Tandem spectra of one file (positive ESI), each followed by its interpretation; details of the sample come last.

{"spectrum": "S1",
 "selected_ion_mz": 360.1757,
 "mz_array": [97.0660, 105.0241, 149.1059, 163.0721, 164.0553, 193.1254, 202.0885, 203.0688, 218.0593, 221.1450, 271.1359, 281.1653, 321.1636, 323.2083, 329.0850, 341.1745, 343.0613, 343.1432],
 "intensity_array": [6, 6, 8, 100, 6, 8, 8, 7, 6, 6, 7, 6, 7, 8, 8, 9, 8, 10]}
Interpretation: Ion formula C20H26NO5+; adduct and structure open. This scan alone may not settle the call. Some main peaks are unassigned, so the spectrum may be mixed. Retention time: 3.8 min.

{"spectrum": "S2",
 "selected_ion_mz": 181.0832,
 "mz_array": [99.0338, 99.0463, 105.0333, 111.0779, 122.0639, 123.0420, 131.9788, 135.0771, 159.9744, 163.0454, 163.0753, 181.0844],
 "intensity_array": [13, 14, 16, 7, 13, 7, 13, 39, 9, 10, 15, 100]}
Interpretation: Ion formula C10H13O3+; adduct and structure open. This scan alone may not settle the call. Retention time: 3.8 min.

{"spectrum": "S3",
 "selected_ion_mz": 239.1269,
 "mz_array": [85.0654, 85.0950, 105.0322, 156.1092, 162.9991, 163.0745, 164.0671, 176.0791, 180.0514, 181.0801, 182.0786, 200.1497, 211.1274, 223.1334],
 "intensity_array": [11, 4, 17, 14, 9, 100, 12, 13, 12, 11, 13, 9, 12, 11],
 "ion": ["C5H9O+ loss of C8H10O3", "", "C7H5O+ loss of C6H14O3", "", "", "C10H11O2+ loss of C3H8O2", "", "", "", "", "", "", "", ""]}
Interpretation: Likely formula C13H18O4 ([M+H]+, ion C13H19O4+). This scan alone may not settle the call. Estimated probability 0.93. Retention time: 3.8 min.
Chance of each structure for C13H18O4 [M+H]+: 1-(2-hydroxypropoxy)propan-2-yl benzoate, CC(O)COCC(C)OC(=O)c1ccccc1: 0.30; 3-(3-hydroxypropoxy)propyl benzoate, O=C(OCCCOCCCO)c1ccccc1: 0.11; 2-(2-hydroxypropoxy)propyl benzoate, CC(O)COC(C)COC(=O)c1ccccc1: 0.05; 1-(1-hydroxypropan-2-yloxy)propan-2-yl benzoate, CC(CO)OCC(C)OC(=O)c1ccccc1: 0.05; 2-(1-hydroxypropan-2-yloxy)propyl benzoate, CC(CO)OC(C)COC(=O)c1ccccc1: 0.03; none of these: 0.46

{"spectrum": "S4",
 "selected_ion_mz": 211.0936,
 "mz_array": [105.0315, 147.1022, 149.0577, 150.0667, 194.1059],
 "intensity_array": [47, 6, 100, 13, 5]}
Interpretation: Ion formula probably C11H15O4+. This scan alone may not settle the call. Some main peaks are unassigned, so the spectrum may be mixed. Retention time: 3.8 min.

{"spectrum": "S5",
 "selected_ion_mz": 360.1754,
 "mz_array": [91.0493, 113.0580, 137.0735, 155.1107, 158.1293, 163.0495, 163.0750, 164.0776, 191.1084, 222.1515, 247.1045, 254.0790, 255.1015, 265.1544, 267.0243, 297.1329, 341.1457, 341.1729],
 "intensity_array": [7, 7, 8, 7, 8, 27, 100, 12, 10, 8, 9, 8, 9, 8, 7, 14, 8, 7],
 "ion": ["", "", "", "", "", "", "C10H11O2+ loss of C10H15NO3", "", "C12H15O2+ loss of C8H11NO3", "", "", "", "C16H15O3+ loss of C4H11NO2", "", "", "", "", ""]}
Interpretation: Likely formula C20H25NO5 ([M+H]+, ion C20H26NO5+). This scan alone may not settle the call. Estimated probability 0.72. Retention time: 3.9 min.

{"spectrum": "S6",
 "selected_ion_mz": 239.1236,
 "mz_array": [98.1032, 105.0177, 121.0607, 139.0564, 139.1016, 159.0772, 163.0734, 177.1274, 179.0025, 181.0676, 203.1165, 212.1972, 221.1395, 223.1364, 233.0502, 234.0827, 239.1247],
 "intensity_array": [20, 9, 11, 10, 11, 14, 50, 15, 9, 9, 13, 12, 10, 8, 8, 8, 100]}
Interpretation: Ion formula probably C11H20NaO4+. This ion alone may not settle the call. Retention time: 3.9 min.

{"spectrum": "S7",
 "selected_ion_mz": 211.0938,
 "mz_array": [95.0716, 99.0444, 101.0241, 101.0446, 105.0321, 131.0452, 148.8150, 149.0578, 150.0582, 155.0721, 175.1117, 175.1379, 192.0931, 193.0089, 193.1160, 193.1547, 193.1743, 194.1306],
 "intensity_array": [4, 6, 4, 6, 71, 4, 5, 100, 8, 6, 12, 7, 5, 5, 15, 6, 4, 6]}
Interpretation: Ion formula probably C11H15O4+. This scan alone may not settle the call. Some main peaks are unassigned, so the spectrum may be mixed. Retention time: 3.9 min.

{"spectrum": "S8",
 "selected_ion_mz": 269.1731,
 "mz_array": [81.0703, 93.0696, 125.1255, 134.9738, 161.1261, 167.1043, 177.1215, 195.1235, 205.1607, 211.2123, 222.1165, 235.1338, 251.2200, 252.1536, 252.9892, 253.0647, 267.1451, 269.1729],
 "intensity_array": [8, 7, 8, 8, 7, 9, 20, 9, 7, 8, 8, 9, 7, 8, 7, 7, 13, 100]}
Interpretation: Ion formula C15H25O4+; adduct and structure open. This scan alone may not settle the call. Retention time: 3.9 min.

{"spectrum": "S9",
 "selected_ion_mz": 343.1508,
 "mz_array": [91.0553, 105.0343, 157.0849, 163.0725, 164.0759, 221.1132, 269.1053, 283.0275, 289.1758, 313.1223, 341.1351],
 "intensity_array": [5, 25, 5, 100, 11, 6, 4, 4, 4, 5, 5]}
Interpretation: Ion formula probably C20H23O5+. Some main peaks are unassigned, so the spectrum may be mixed. Retention time: 3.9 min.

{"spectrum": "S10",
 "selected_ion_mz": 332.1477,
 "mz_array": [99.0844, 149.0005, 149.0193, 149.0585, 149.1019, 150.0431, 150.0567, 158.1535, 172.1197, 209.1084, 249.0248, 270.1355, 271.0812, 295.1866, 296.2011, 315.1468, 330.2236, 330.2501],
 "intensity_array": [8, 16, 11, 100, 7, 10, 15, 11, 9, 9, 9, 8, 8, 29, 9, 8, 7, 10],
 "ion": ["", "", "", "C9H9O2+ loss of C9H13NO3", "", "", "C8H8NO2+ loss of C10H14O3", "", "", "", "", "", "", "", "", "", "", ""]}
Interpretation: Ion formula C18H22NO5+; adduct and structure open. This scan alone may not settle the call. Estimated probability 0.90. Retention time: 3.9 min.
Chance of each structure for C18H18O5 [M+NH4]+: Diethylene glycol dibenzoate, O=C(OCCOCCOC(=O)c1ccccc1)c1ccccc1: 0.11; none of these: 0.89

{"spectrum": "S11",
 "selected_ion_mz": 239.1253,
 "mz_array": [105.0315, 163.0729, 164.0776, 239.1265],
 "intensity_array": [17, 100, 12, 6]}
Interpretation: Ion formula C13H19O4+; adduct and structure open. This scan alone may not settle the call. Some main peaks are unassigned, so the spectrum may be mixed. Retention time: 4.0 min.

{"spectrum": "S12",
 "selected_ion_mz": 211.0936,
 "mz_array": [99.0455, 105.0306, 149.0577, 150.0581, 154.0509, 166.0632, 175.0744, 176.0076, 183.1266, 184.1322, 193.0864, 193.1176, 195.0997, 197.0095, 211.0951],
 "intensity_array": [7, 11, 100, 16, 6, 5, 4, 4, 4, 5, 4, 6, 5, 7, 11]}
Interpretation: Ion formula C11H15O4+; adduct and structure open. This scan alone may not settle the call. Some main peaks are unassigned, so the spectrum may be mixed. Retention time: 4.0 min.

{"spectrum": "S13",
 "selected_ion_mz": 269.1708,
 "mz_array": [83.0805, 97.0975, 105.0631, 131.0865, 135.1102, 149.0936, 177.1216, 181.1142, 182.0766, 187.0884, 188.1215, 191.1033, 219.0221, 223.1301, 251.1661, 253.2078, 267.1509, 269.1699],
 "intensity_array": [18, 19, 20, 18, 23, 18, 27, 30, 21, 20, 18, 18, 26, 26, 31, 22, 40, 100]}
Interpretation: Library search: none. Formula: undetermined. Neutral losses: C2H6O to 223.1301. Retention time: 4.0 min.

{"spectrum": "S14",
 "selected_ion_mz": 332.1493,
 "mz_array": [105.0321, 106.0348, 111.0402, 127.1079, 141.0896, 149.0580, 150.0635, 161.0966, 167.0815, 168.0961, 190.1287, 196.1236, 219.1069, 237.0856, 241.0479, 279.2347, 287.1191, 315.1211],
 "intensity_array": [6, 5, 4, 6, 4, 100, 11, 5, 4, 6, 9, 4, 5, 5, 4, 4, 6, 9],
 "ion": ["C7H5O+", "", "", "", "C8H13O2+ loss of C10H9NO3", "C9H9O2+ loss of C9H13NO3", "", "C11H13O+ loss of C7H9NO4", "", "", "", "", "", "", "", "", "", "C18H19O5+ loss of NH3"]}
Interpretation: Likely formula C18H18O5 ([M+NH4]+, ion C18H22NO5+). This scan alone may not settle the call. Estimated probability 0.71. Retention time: 4.0 min.
Chance of each structure for C18H18O5 [M+NH4]+: Diethylene glycol dibenzoate, O=C(OCCOCCOC(=O)c1ccccc1)c1ccccc1: 0.32; none of these: 0.68

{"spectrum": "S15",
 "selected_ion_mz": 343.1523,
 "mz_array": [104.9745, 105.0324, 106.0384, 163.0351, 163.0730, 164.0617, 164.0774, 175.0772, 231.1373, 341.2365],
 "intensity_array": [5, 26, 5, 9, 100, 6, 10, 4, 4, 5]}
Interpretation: Ion formula C20H23O5+; adduct and structure open. This scan alone may not settle the call. Some main peaks are unassigned, so the spectrum may be mixed. Retention time: 4.0 min.

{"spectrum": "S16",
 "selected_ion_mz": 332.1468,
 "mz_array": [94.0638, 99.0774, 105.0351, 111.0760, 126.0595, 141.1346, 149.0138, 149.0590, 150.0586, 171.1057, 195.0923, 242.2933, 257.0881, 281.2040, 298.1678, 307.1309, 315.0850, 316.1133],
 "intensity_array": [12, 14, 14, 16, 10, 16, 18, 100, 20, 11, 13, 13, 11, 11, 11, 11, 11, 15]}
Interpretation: Ion formula probably C18H22NO5+. This scan alone may not settle the call. Some main peaks are unassigned, so the spectrum may be mixed. Retention time: 4.0 min.

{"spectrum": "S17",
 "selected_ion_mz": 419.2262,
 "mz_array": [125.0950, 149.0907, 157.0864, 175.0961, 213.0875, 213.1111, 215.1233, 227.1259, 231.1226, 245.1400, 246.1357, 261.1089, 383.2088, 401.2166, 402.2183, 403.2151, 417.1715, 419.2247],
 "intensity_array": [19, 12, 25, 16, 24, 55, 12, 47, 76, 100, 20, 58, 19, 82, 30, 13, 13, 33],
 "ion": ["C8H13O+", "", "C8H13O3+", "C8H15O4+", "", "C11H17O4+", "", "C12H19O4+ loss of C8H16O5", "C11H19O5+ loss of C9H16O4", "C12H21O5+ loss of C8H14O4", "", "", "C20H31O7+ loss of 2 H2O", "C20H33O8+ loss of H2O", "", "", "", "C20H35O9+ (precursor)"]}
Interpretation: Ion formula probably C20H35O9+. Retention time: 4.1 min.

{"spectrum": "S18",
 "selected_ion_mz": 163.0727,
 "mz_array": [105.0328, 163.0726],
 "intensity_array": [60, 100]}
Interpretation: Ion formula probably C8H12NaO2+. Retention time: 4.1 min.

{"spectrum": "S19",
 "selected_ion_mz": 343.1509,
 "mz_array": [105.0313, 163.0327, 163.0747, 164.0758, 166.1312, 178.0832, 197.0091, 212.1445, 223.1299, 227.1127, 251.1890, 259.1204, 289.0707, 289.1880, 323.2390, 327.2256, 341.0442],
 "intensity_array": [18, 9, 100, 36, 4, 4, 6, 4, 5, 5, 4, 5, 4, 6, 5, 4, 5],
 "ion": ["", "", "C10H11O2+ (*CC(C)OC(=O)c1ccccc1)", "", "", "", "", "", "", "", "", "", "", "", "", "", ""]}
Interpretation: [M+H]+ of C20H22O5, probably Di(propylene glycol) dibenzoate, CC(COCC(C)OC(=O)c1ccccc1)OC(=O)c1ccccc1. Estimated probability 0.79. Retention time: 4.1 min.
Chance of each structure for C20H22O5 [M+H]+: Di(propylene glycol) dibenzoate, CC(COCC(C)OC(=O)c1ccccc1)OC(=O)c1ccccc1: 0.79; none of these: 0.21

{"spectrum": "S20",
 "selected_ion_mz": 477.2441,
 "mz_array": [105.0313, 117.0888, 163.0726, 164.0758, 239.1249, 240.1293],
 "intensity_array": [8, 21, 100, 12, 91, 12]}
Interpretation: Ion formula probably C26H37O8+. This ion alone may not settle the call. Some main peaks are unassigned, so the spectrum may be mixed. Retention time: 4.1 min.

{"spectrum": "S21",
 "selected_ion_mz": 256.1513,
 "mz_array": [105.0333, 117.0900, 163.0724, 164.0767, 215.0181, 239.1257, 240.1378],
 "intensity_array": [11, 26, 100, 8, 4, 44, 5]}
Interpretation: Ion formula C13H22NO4+; adduct and structure open. This scan alone may not settle the call. Some main peaks are unassigned, so the spectrum may be mixed. Retention time: 4.1 min.

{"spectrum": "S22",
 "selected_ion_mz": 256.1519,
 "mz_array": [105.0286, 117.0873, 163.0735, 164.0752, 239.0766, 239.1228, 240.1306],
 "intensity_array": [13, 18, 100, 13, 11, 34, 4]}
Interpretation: Ion formula C13H22NO4+; adduct and structure open. This scan alone may not settle the call. Some main peaks are unassigned, so the spectrum may be mixed. Retention time: 4.1 min.

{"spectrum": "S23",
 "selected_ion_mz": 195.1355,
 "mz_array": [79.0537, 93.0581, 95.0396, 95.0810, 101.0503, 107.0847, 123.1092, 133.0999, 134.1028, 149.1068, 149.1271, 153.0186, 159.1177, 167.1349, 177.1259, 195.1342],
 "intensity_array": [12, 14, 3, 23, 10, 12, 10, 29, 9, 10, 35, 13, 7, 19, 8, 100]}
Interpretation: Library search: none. Formula: undetermined. Neutral losses: H2O to 177.1259. Retention time: 4.2 min.

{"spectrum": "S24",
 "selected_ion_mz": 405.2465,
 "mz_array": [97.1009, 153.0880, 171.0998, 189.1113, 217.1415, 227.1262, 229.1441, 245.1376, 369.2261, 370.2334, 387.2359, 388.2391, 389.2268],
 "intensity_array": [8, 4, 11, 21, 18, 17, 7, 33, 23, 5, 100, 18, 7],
 "ion": ["C7H13+", "", "C9H15O3+", "C9H17O4+", "C11H21O4+ loss of C9H16O4", "C12H19O4+ loss of C8H18O4", "C12H21O4+ loss of C8H16O4", "C12H21O5+ loss of C8H16O3", "C20H33O6+ loss of 2 H2O", "", "C20H35O7+ loss of H2O", "", ""]}
Interpretation: Ion formula probably C20H37O8+. Retention time: 4.2 min.

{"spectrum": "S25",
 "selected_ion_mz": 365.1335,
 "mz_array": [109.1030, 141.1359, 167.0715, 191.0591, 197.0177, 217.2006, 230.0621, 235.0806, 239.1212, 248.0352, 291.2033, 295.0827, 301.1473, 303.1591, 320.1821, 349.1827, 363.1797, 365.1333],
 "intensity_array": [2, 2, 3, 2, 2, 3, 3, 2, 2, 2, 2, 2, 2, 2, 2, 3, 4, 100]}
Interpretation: Ion formula probably C20H22NaO5+. This ion alone may not settle the call. Retention time: 4.2 min.

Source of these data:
Species: Homo sapiens
MS platform: maXis
Method: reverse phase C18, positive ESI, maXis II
Material: skin swab
Treatment: decomposition of donor body outdoors
Clinical group: deceased
Extract: 80% methanol
Title: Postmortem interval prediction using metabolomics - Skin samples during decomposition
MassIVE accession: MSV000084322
